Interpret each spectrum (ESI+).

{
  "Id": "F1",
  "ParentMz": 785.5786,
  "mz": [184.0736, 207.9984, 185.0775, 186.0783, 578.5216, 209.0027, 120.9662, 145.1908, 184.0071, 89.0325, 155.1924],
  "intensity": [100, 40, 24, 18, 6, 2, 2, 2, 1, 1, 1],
  "assignment": ["", "C3H8NNaO6P+", "", "", "", "", "", "", "", "", ""]
}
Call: Best ion formula, uncertain: C41H83N2NaO8P+. Another ion of the same compound would help confirm this.

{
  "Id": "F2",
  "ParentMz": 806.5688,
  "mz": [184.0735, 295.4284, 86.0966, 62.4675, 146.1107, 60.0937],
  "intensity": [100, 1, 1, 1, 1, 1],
  "assignment": ["C5H15NO4P+", "", "", "", "", ""]
}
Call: Best ion formula, uncertain: C46H81NO8P+.

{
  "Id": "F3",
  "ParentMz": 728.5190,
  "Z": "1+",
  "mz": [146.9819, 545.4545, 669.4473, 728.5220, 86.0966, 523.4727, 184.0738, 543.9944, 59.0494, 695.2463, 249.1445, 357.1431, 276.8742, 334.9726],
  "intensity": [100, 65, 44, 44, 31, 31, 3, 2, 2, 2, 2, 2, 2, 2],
  "assignment": ["C2H5NaO4P+", "C33H62NaO4+", "C35H67NaO8P+ (loss of C3H9N)", "C38H76NNaO8P+ (precursor)", "C5H12N+", "C33H63O4+", "", "", "", "", "", "", "", ""]
}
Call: C38H76NNaO8P+; most likely C38H76NO8P as [M+Na]+. No structure assigned.

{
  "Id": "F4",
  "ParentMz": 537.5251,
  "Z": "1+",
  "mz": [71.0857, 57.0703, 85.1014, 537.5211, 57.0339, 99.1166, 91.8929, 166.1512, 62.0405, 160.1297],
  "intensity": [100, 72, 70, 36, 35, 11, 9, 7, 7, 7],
  "assignment": ["C5H11+", "C4H9+", "C6H13+", "C35H69O3+ (precursor)", "C3H5O+", "C7H15+", "", "", "", ""]
}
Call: Best ion formula, uncertain: C35H69O3+.

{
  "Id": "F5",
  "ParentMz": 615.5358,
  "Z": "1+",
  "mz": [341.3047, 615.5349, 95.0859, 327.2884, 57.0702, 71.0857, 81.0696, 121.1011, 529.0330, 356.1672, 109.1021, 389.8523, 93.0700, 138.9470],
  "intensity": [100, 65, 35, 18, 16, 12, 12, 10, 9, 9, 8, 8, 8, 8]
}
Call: Candidate ion formulas, none certain: C40H71O4+, score 0.71. The first would be C40H70O4 as [M+H]+. Under C40H71O4+: fragment formulas: 341.3047 C21H41O3+, 121.1011 C9H13+, 109.1021 C8H13+, 95.0859 C7H11+, 93.0700 C7H9+, 81.0696 C6H9+, 71.0857 C5H11+, 57.0702 C4H9+.

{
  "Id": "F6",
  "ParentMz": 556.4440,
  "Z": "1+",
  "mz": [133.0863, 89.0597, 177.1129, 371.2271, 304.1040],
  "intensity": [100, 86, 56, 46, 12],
  "assignment": ["C6H13O3+", "C4H9O2+", "C8H17O4+", "C16H35O9+", ""]
}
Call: [M+NH4]+ of C28H58O9; probably Octaethylene glycol monododecyl ether, CCCCCCCCCCCCOCCOCCOCCOCCOCCOCCOCCOCCO or a near isomer.
Structure candidates for C28H58O9 [M+NH4]+, most likely first: Octaethylene glycol monododecyl ether, CCCCCCCCCCCCOCCOCCOCCOCCOCCOCCOCCOCCO: 75%; other: 25%

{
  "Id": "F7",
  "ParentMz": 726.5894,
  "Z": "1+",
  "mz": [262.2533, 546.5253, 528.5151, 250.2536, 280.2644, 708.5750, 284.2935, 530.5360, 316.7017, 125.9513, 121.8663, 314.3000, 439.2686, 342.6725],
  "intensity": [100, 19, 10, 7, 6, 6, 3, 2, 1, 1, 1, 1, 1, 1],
  "assignment": ["C18H32N+", "C36H68NO2+", "C36H66NO+", "C17H32N+", "C18H34NO+", "", "", "", "", "", "", "", "", ""]
}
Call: Tentatively the lipid HexCer 36:2;O2 (C42H79NO8, [M+H]+).

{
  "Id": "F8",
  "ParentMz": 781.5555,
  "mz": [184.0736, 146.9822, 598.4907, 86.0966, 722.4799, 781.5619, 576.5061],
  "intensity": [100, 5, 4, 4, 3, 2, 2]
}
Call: The ion is C42H80NNaO8P+. Likely class: Glycerophospholipids. What was isolated is the M+1 isotope of that ion.

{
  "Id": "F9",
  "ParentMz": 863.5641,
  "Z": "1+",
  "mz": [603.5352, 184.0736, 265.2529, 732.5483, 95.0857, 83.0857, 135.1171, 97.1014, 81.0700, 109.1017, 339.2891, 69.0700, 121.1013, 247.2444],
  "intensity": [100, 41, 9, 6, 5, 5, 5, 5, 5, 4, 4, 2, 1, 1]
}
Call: By mass alone: 95.0857 C7H11+, 83.0857 C6H11+.

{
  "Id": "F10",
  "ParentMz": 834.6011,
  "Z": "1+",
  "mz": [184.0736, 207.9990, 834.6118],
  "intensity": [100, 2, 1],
  "assignment": ["C5H15NO4P+", "", "C48H85NO8P+ (precursor)"]
}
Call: C48H85NO8P+; most likely C48H84NO8P as [M+H]+. No structure assigned. Likely class: Glycerophospholipids.

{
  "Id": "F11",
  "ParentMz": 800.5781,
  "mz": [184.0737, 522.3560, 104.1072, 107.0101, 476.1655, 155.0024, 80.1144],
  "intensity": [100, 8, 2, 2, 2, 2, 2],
  "assignment": ["C5H15NO4P+", "C26H53NO7P+", "", "", "", "", ""]
}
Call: Tentatively the lipid PC 36:3;O (C44H82NO9P, [M+H]+). This scan alone may not settle the call.

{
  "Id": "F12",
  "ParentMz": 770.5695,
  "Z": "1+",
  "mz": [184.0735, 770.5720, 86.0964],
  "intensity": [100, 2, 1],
  "assignment": ["C5H15NO4P+", "C43H81NO8P+ (precursor)", ""]
}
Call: C43H81NO8P+; most likely C43H80NO8P as [M+H]+. No structure assigned.

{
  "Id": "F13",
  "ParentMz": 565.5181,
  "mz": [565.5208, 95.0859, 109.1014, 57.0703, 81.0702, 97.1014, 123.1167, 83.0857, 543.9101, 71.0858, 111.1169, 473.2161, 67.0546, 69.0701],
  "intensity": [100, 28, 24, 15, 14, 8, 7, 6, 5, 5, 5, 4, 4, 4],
  "assignment": ["C36H69O4+ (precursor)", "C7H11+", "C8H13+", "C4H9+", "C6H9+", "C7H13+", "C9H15+", "C6H11+", "", "C5H11+", "C8H15+", "", "C5H7+", "C5H9+"]
}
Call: Best ion formula, uncertain: C36H69O4+.

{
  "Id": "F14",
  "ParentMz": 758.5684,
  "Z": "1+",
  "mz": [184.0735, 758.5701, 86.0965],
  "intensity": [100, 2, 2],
  "assignment": ["C5H15NO4P+", "C42H81NO8P+ (precursor)", ""]
}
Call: Likely the lipid PC 34:2 (C42H80NO8P, [M+H]+).

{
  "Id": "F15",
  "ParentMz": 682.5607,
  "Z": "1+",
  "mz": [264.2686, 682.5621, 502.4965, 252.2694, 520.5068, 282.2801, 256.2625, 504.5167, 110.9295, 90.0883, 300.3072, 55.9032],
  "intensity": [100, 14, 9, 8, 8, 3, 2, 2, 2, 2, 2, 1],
  "assignment": ["C18H34N+", "C40H76NO7+ (precursor)", "", "C17H34N+", "", "", "", "", "", "", "", ""]
}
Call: Likely the lipid HexCer 34:1;O2 (C40H77NO8, [M+H-H2O]+).

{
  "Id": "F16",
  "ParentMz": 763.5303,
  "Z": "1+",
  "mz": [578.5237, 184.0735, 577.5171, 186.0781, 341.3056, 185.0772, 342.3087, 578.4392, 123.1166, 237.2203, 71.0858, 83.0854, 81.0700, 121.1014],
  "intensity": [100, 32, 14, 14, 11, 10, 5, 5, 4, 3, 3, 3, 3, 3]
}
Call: Best ion formula, uncertain: C40H77NO10P+. What was isolated is the M+1 isotope of that ion.

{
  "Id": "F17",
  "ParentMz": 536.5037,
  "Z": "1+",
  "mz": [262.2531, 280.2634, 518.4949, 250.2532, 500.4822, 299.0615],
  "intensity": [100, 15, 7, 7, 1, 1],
  "assignment": ["C18H32N+", "C18H34NO+", "C34H64NO2+ (loss of H2O)", "C17H32N+", "", ""]
}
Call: Tentatively the lipid Cer 34:2;O2 (C34H65NO3, [M+H]+).

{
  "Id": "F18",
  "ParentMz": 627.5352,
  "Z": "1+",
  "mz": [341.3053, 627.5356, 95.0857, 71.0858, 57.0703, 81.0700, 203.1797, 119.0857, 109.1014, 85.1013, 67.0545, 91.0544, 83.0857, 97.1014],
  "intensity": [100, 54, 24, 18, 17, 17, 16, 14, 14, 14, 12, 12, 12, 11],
  "assignment": ["C21H41O3+", "C41H71O4+ (precursor)", "C7H11+", "C5H11+", "C4H9+", "C6H9+", "C15H23+", "C9H11+", "C8H13+", "C6H13+", "C5H7+", "C7H7+", "C6H11+", "C7H13+"]
}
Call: Best ion formula, uncertain: C41H71O4+.

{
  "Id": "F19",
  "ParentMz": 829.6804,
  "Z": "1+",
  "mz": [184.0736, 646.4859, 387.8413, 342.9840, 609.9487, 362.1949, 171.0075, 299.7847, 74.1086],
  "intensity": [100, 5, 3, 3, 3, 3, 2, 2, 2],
  "assignment": ["C5H15NO4P+", "", "", "", "", "", "", "", ""]
}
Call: Best ion formula, uncertain: C47H94N2O7P+.

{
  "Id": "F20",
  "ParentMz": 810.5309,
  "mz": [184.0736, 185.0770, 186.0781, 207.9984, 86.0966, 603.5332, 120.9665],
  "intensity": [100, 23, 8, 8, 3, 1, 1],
  "assignment": ["", "", "", "C3H8NNaO6P+", "", "", ""]
}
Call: Best ion formula, uncertain: C42H78NNaO10P+. Another ion of the same compound would help confirm this.

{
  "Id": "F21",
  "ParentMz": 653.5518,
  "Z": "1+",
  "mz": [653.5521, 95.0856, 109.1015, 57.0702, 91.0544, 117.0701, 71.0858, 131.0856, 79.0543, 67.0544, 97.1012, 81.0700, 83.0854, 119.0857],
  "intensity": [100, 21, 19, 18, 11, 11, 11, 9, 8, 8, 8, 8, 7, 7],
  "assignment": ["C43H73O4+ (precursor)", "C7H11+", "C8H13+", "C4H9+", "C7H7+", "C9H9+", "C5H11+", "C10H11+", "C6H7+", "C5H7+", "C7H13+", "C6H9+", "C6H11+", "C9H11+"]
}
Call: C43H73O4+; most likely C43H74O5 as [M+H-H2O]+. No structure assigned.

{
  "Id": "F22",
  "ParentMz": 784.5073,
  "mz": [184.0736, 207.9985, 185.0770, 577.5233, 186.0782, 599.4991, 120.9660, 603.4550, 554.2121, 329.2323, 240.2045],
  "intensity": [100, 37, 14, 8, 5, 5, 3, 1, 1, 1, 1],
  "assignment": ["", "C3H8NNaO6P+", "", "", "", "", "", "", "", "", ""]
}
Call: Best ion formula, uncertain: C40H76NNaO10P+.

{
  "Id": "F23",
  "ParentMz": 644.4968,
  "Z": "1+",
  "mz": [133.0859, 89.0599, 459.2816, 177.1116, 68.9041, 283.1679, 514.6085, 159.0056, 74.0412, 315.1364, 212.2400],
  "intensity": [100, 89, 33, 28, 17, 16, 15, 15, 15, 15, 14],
  "assignment": ["C6H13O3+", "C4H9O2+", "C20H43O11+", "C8H17O4+", "", "", "", "", "", "", ""]
}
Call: C32H70NO11+; most likely C32H66O11 as [M+NH4]+. No structure assigned.
Structure candidates for C32H66O11 [M+NH4]+, most likely first: CCCCCCCCCCCCOCCOCCOCCOCCOCCOCCOCCOCCOCCOCCO: 37%; CC(C)CC(C)CC(CC(C)C)OCCOCCOCCOCCOCCOCCOCCOCCOCCOCCO: 6%; CCCCCCCCCCC(C)OCCOCCOCCOCCOCCOCCOCCOCCOCCOCCO (in silico): 4%; other: 53%

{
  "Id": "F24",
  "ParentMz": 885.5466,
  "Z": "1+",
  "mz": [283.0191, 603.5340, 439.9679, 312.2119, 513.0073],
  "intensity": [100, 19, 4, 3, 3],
  "assignment": ["C6H13NaO9P+", "", "", "", ""]
}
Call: Likely the lipid PI 36:2 (C45H83O13P, [M+Na]+).

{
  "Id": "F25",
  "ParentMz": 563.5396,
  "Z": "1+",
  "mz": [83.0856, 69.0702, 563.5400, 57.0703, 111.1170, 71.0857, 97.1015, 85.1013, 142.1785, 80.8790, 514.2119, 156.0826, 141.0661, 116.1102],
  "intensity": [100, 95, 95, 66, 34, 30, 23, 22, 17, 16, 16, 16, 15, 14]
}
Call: By mass alone: 141.0661 C6H9N2O2+, 111.1170 C8H15+, 97.1015 C7H13+, 85.1013 C6H13+, 83.0856 C6H11+, 71.0857 C5H11+, 69.0702 C5H9+, 57.0703 C4H9+. Candidate ion formulas, none certain: C37H71O3+, score 0.40.

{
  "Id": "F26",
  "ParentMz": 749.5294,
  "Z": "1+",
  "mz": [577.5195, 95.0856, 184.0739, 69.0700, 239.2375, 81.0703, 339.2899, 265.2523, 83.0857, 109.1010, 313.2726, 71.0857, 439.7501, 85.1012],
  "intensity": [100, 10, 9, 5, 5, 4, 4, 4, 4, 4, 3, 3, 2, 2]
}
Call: Best ion formula, uncertain: C43H75NO7P+. What was isolated is the M+1 isotope of that ion.

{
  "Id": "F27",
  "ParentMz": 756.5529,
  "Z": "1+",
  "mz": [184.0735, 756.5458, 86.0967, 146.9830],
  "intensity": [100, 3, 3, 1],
  "assignment": ["C5H15NO4P+", "C42H79NO8P+ (precursor)", "", ""]
}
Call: C42H79NO8P+; most likely C42H78NO8P as [M+H]+. No structure assigned.

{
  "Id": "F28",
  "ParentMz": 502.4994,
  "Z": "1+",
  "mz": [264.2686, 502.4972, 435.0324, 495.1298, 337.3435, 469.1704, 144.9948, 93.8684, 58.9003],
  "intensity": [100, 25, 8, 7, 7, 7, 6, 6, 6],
  "assignment": ["C18H34N+", "C34H64NO+ (precursor)", "", "", "", "", "", "", ""]
}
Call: Best ion formula, uncertain: C34H64NO+.

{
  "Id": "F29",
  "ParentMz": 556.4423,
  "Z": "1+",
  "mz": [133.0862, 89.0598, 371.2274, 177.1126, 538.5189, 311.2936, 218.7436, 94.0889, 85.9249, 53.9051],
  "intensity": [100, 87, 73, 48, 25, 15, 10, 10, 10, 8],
  "assignment": ["C6H13O3+", "C4H9O2+", "C16H35O9+", "C8H17O4+", "", "", "", "", "", ""]
}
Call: [M+NH4]+ of C28H58O9; probably Octaethylene glycol monododecyl ether, CCCCCCCCCCCCOCCOCCOCCOCCOCCOCCOCCOCCO or a near isomer. Likely class: Organooxygen compounds.
Structure candidates for C28H58O9 [M+NH4]+, most likely first: Octaethylene glycol monododecyl ether, CCCCCCCCCCCCOCCOCCOCCOCCOCCOCCOCCOCCO: 74%; other: 26%

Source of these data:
Source: Homo sapiens
Acquired on: Thermo Q Exactive Orbitrap
Preparation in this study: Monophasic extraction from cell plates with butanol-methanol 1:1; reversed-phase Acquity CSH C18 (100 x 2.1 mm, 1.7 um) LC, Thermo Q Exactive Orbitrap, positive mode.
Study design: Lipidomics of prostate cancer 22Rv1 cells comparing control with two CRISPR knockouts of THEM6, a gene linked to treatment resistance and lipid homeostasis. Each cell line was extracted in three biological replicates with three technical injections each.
Genotype: THEM6 knockout 1 (CRISPR)
Material: prostate cancer cells
Extract: butanol-methanol 1:1
Strain: 22Rv1
Project: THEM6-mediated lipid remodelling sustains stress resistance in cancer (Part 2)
